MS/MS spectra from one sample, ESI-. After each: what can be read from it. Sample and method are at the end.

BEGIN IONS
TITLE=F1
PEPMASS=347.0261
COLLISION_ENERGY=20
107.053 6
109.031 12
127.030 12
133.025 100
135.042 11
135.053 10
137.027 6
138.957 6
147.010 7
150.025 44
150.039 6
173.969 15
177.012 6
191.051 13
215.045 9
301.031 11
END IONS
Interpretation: Ion formula probably C12H11O12-. This ion alone may not settle the call. Some main peaks are unassigned, so the spectrum may be mixed. Observed at 18 s.

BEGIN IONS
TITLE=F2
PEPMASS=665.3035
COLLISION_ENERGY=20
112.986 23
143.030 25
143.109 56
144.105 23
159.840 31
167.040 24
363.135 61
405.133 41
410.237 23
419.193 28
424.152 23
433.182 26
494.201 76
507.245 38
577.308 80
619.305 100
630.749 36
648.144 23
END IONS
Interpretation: Ion formula probably C30H49O16-. This scan alone may not settle the call. Observed at 54 s.

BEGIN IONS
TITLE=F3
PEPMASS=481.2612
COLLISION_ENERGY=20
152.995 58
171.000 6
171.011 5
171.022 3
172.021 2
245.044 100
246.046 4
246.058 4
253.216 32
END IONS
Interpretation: A weak lead: LPG 16:1, C22H43O9P, [M-H]-. Observed at 89 s.
Assigned peaks: 253.216: C16H29O2-

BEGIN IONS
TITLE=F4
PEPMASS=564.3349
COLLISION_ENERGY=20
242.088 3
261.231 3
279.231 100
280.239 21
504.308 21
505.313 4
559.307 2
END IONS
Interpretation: Ion formula C27H51NO9P-; adduct and structure open. Observed at 93 s.

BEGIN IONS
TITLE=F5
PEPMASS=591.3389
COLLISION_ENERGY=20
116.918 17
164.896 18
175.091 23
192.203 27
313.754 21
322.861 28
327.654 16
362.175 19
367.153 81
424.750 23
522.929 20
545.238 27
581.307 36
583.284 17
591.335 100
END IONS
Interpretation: Ion formula probably C29H51O12-. This scan alone may not settle the call. Some main peaks are unassigned, so the spectrum may be mixed. Observed at 119 s.

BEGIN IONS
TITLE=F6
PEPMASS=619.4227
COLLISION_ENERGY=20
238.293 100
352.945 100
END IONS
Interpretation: Ion formula probably C36H59O8-. This scan alone may not settle the call. Some main peaks are unassigned, so the spectrum may be mixed. Observed at 191 s.

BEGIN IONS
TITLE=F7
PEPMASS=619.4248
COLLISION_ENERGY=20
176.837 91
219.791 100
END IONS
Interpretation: Ion formula probably C36H59O8-. This scan alone may not settle the call. Some main peaks are unassigned, so the spectrum may be mixed. Observed at 202 s.

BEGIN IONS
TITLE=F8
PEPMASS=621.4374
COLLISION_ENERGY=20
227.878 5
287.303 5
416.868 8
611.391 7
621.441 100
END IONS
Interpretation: Ion formula probably C36H61O8-. Observed at 204 s.

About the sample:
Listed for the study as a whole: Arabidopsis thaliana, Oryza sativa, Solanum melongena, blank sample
Instrument: Waters XEVO-G2QTOF
Dataset: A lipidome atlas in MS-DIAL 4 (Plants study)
